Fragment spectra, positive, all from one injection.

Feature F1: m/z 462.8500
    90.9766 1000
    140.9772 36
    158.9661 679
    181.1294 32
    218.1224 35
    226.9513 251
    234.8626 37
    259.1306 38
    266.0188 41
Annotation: Likely salt cluster ion: C4H8O10Cl2Na6K+. Retention time: 424 s.

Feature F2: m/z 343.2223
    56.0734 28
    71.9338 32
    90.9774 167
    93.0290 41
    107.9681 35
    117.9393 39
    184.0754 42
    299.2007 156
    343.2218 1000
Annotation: Best ion formula, uncertain: C20H32NaO3+. A better scan would help confirm this. Retention time: 425 s.

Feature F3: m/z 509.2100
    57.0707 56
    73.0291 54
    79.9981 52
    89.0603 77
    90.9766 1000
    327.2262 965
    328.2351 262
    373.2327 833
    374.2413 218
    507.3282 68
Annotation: By mass alone: 89.0603 C4H9O2+, 73.0291 C3H5O2+, 57.0707 C4H9+. Retention time: 425 s.

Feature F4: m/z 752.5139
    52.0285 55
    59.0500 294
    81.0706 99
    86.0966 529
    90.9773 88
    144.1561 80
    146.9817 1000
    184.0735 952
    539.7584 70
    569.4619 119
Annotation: Best ion formula, uncertain: C40H76NNaO8P+. Class: Glycerophospholipids. Retention time: 426 s.
Peaks:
  m/z 59.0500 C3H7O+
  m/z 81.0706 C6H9+
  m/z 86.0966 C5H12N+
  m/z 146.9817 C2H5NaO4P+

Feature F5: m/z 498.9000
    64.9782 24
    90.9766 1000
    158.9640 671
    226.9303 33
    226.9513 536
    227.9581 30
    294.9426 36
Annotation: Likely salt cluster ion: C7H3O10F6Na6+. Retention time: 426 s.

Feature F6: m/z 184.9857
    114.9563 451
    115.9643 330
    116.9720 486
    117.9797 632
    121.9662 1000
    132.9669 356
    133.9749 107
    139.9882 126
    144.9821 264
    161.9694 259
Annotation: Likely inorganic or metal-containing ion. Retention time: 426 s.

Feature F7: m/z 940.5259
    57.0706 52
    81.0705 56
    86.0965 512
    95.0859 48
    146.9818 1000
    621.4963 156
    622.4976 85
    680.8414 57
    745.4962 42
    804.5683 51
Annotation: By mass alone: 86.0965 C5H12N+, 81.0705 C6H9+, 57.0706 C4H9+. Possible markers: 86.0965 (leucine or isoleucine immonium). Retention time: 426 s.

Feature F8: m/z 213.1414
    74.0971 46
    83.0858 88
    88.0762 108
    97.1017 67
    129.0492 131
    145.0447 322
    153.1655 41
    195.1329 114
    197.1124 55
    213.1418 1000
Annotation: By mass alone: 97.1017 C7H13+, 83.0858 C6H11+, 74.0971 C4H12N+. Retention time: 427 s.

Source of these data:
Source: Homo sapiens
Acquired on: Q Exactive
Preparation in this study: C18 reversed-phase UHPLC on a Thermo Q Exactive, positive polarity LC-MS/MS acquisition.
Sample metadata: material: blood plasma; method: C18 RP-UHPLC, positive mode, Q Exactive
Data set: ONR HumanStudy
Tags: Sleep
